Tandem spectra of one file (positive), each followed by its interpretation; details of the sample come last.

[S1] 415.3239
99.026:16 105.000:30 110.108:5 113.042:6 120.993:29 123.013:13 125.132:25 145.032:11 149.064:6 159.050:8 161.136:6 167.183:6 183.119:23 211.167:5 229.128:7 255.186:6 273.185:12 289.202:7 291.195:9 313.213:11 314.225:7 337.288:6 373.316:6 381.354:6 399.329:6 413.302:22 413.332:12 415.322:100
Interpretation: Low-mass fragments fit 125.132 C9H17+. Formula: undetermined. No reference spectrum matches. Observed at 487 s.

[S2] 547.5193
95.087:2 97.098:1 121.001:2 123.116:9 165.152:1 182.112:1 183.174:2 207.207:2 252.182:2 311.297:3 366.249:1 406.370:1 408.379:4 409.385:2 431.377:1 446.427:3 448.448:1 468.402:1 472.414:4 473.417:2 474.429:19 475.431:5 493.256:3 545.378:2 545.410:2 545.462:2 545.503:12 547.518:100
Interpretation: Ion formula probably C35H67N2O2+. A better scan would help confirm this. Observed at 488 s.

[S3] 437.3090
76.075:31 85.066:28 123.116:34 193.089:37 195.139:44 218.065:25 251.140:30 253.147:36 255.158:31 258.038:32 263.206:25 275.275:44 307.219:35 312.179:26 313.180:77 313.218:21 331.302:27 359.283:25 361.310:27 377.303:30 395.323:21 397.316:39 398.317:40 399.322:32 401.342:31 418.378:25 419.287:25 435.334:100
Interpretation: Low-mass fragments fit 123.116 C9H15+, 85.066 C5H9O+, 76.075 C3H10NO+. Formula: undetermined. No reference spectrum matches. Observed at 488 s.

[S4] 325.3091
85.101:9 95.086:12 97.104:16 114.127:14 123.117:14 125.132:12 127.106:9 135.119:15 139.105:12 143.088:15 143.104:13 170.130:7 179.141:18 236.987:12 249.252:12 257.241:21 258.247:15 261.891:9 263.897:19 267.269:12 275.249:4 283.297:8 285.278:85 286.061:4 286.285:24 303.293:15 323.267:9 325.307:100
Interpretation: Low-mass fragments fit 125.132 C9H17+, 123.117 C9H15+, 114.127 C7H16N+, 95.086 C7H11+, 85.101 C6H13+. Formula: undetermined. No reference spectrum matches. Observed at 490 s.

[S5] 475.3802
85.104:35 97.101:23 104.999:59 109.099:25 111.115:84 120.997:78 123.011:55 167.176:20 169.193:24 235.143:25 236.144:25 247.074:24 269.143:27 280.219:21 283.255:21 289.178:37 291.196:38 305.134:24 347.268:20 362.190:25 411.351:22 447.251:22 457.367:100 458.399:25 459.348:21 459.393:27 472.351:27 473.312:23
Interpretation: Ion formula probably C30H51O4+. Much of the strong signal is not assigned to this ion. Observed at 491 s.

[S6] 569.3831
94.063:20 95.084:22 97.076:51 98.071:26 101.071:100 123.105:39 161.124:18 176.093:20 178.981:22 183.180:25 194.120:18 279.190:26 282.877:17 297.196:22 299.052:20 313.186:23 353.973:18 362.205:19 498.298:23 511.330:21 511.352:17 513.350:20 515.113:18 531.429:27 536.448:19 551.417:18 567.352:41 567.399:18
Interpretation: Low-mass fragments fit 101.071 C4H9N2O+, 97.076 C5H9N2+. Formula: undetermined. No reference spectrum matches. Observed at 493 s.

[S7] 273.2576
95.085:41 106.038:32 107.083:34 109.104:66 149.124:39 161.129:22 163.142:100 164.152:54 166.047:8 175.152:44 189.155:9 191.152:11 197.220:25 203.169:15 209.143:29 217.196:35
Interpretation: Losses from the precursor: C4H8 to 217.196. Low-mass fragments fit 95.085 C7H11+. Formula: undetermined. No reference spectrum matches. Observed at 497 s.

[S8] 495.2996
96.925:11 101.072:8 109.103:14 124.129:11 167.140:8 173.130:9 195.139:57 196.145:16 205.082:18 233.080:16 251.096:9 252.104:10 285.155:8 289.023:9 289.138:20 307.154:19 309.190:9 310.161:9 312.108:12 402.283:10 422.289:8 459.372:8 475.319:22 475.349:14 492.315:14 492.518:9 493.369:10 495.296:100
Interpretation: Ion formula probably C29H45NaO3P+. This ion alone may not settle the call. Observed at 497 s.

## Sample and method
Source: Homo sapiens
Mass spectrometer: maXis
Preparation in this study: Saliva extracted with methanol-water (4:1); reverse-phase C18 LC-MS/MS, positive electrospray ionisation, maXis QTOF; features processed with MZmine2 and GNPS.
Material: saliva
Extract: methanol-water (4:1)
Dentition stage: Mixed
Method: C18 reverse phase, ESI positive, maXis
Clinical group: healthy, caries free
Project: Children Saliva
Keywords: Saliva Childhood Caries Health
